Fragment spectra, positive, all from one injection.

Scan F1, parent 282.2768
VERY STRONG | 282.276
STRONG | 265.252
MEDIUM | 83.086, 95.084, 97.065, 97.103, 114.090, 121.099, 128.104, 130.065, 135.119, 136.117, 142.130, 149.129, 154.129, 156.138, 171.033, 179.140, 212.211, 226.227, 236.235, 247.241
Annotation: Tentatively the lipid FA 18:1 amide (C18H35NO, [M+H]+). It comes off at 5.2 min.
Peak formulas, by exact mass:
282.276 precursor
265.252 C18H33O+
247.241 C18H31+
236.235 C16H30N+
156.138 C9H18NO+
121.099 C9H13+
114.090 C6H12NO+
97.065 C6H9O+
95.084 C7H11+
83.086 C6H11+

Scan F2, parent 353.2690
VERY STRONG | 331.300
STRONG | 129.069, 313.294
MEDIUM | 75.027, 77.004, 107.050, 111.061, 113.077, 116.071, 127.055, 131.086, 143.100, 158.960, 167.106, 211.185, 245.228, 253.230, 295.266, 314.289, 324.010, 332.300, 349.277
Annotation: Ion formula probably C19H38NaO4+. Another ion of the same compound would help confirm this. Much of the strong signal is not assigned to this ion. It comes off at 5.2 min.

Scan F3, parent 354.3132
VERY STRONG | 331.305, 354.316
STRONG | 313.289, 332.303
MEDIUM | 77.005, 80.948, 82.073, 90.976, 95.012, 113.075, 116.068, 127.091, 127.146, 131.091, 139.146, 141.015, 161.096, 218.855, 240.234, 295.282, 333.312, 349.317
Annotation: Low-mass fragments fit 139.146 C10H19+. It comes off at 5.3 min.

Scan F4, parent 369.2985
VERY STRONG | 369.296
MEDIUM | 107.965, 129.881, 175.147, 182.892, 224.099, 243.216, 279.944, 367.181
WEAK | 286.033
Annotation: Ion formula probably C20H42NaO4+. Another ion of the same compound would help confirm this. It comes off at 5.3 min.

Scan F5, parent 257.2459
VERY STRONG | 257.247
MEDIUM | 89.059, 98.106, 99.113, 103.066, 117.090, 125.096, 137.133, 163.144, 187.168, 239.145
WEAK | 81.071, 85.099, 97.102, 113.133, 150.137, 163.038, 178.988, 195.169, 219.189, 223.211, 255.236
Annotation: Ion C16H33O2+, likely [M+H]+ of C16H32O2; structure open. It comes off at 5.4 min.
Peak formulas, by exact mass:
257.247 precursor
187.168 C11H23O2+
137.133 C10H17+
125.096 C8H13O+
117.090 C6H13O2+
113.133 C8H17+
97.102 C7H13+
85.099 C6H13+
Structure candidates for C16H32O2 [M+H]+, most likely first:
Dodecyl isobutyrate, CCCCCCCCCCCCOC(=O)C(C)C, p=17%
Tetradecyl acetate, CCCCCCCCCCCCCCOC(C)=O, p=9%
Dodecyl butyrate, CCCCCCCCCCCCOC(=O)CCC, p=7%
10-methylundecyl butanoate, CCCC(=O)OCCCCCCCCCC(C)C, p=6%
none of these, p=61%

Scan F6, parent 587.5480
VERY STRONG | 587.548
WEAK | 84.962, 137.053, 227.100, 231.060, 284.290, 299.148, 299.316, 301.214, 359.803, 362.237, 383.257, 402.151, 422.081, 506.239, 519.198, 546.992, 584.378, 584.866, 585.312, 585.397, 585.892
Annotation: Composition C36H72N2NaO2+; not identified further. Another ion of the same compound would help confirm this. It comes off at 5.5 min.

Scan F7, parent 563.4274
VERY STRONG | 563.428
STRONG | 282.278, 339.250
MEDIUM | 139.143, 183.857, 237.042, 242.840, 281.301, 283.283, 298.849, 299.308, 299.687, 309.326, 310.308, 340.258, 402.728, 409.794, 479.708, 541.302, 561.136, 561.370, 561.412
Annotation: Ion formula probably C32H60NaO6+. A better scan would help confirm this. It comes off at 5.5 min.

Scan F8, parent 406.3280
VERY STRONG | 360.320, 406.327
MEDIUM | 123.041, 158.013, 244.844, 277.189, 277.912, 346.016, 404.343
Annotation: Ion formula probably C25H44NO3+. It comes off at 5.5 min.

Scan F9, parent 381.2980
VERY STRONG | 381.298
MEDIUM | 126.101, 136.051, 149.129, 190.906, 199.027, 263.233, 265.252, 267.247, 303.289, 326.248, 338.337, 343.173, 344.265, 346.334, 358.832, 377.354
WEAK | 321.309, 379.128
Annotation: Composition C21H42NaO4+; not identified further. Another ion of the same compound would help confirm this. It comes off at 5.5 min.

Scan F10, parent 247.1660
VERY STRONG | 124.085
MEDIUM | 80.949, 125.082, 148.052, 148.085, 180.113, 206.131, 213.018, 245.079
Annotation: Ion formula probably C12H19N6+. A better scan would help confirm this. It comes off at 5.5 min.
Peak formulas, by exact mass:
148.085 C8H10N3+
125.082 C5H9N4+
124.085 C6H10N3+

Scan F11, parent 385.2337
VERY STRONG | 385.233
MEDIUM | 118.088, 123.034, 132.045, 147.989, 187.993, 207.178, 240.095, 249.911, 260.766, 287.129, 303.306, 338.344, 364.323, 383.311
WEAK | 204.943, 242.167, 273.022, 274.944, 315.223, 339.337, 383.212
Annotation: Composition C22H34NaO4+; not identified further. Another ion of the same compound would help confirm this. It comes off at 5.6 min.

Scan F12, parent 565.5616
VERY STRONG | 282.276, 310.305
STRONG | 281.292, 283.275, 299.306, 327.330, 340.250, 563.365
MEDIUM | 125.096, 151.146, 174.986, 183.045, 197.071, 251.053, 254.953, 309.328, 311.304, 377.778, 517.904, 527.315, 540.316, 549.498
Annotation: Composition C36H73N2O2+; not identified further. A better scan would help confirm this. It comes off at 5.6 min.

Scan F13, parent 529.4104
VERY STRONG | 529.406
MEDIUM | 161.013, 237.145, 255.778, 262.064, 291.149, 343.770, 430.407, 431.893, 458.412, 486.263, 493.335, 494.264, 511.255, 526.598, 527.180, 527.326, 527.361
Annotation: Ion formula probably C28H58NaO7+. Another ion of the same compound would help confirm this. It comes off at 5.7 min.

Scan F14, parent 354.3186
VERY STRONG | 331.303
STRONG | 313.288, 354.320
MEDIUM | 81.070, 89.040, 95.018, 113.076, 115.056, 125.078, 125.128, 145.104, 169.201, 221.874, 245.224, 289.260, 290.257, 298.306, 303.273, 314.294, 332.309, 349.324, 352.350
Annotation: Low-mass fragments fit 81.070 C6H9+. It comes off at 5.7 min.

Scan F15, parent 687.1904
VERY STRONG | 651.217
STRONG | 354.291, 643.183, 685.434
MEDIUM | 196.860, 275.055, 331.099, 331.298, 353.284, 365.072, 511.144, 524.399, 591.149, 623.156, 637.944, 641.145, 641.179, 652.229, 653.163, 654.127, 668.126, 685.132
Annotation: Neutral losses: CH2O2 to 641.179, C2H6O to 641.145. It comes off at 5.8 min.

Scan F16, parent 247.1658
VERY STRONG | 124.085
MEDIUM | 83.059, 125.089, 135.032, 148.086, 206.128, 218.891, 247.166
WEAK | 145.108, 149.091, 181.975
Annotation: Ion formula probably C12H19N6+. It comes off at 5.9 min.
Peak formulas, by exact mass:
247.166 precursor
148.086 C8H10N3+
124.085 C6H10N3+
83.059 C4H7N2+

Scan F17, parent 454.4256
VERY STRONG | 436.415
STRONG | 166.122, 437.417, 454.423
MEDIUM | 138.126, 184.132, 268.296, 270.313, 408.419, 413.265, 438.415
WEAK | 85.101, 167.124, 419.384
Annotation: [M+H]+ of C28H55NO3; a weak lead is 10-(octadecylamino)-10-oxodecanoic acid, CCCCCCCCCCCCCCCCCCNC(=O)CCCCCCCCC(=O)O or something close to it. Likely class: Fatty Acyls. It comes off at 5.9 min.
Peak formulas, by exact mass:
454.423 precursor
436.415 C28H54NO2+
419.384 C28H51O2+
408.419 C27H54NO+
270.313 C18H40N+
268.296 C18H38N+
184.132 C10H18NO2+
166.122 C10H16NO+
138.126 C9H16N+
85.101 C6H13+
Structure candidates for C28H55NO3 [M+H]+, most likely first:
10-(octadecylamino)-10-oxodecanoic acid, CCCCCCCCCCCCCCCCCCNC(=O)CCCCCCCCC(=O)O, p=64%
none of these, p=36%

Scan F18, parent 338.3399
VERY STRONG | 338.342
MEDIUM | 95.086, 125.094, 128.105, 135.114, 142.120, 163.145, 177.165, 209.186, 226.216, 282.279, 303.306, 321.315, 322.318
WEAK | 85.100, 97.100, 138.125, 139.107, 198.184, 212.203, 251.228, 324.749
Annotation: Ion formula probably C22H44NO+. It comes off at 5.9 min.
Peak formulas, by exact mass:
338.342 precursor
321.315 C22H41O+
303.306 C22H39+
282.279 C18H36NO+
226.216 C14H28NO+
198.184 C12H24NO+
142.120 C8H16NO+
128.105 C7H14NO+
125.094 C8H13O+
97.100 C7H13+
95.086 C7H11+
85.100 C6H13+

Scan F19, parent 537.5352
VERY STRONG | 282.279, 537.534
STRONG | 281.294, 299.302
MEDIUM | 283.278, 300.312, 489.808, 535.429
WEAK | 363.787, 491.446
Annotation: [M+H]+ of C34H68N2O2; a weak lead is N-[2-(hexadecanoylamino)ethyl]hexadecanamide, CCCCCCCCCCCCCCCC(=O)NCCNC(=O)CCCCCCCCCCCCCCC or something close to it. Likely class: Fatty Acyls. It comes off at 6.0 min.
Peak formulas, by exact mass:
537.534 precursor
299.302 C18H39N2O+
282.279 C18H36NO+
281.294 C18H37N2+
Structure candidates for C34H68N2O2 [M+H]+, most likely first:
N-[2-(hexadecanoylamino)ethyl]hexadecanamide, CCCCCCCCCCCCCCCC(=O)NCCNC(=O)CCCCCCCCCCCCCCC, p=63%
none of these, p=37%

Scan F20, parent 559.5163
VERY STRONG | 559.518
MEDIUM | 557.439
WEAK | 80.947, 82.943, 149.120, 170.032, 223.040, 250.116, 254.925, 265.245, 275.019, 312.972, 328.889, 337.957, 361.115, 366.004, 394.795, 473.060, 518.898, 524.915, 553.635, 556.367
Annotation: Ion formula probably C34H68N2NaO2+. Another ion of the same compound would help confirm this. It comes off at 6.0 min.

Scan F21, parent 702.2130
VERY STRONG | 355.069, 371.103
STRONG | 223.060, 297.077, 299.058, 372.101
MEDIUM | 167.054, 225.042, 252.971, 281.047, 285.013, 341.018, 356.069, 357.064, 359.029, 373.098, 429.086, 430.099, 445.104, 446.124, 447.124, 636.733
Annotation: Reads as siloxane background ion. It comes off at 6.1 min.

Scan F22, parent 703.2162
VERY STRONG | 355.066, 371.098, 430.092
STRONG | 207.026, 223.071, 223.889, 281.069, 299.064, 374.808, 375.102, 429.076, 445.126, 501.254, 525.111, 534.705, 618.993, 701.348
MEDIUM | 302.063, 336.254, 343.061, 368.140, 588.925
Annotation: Reads as siloxane background ion. A better scan would help confirm this. It comes off at 6.1 min.

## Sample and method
Sample origin: Homo sapiens
MS platform: maXis
Study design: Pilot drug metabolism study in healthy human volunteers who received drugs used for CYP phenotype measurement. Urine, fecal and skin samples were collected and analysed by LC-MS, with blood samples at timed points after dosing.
Data set: DrugMetabolism
Accession: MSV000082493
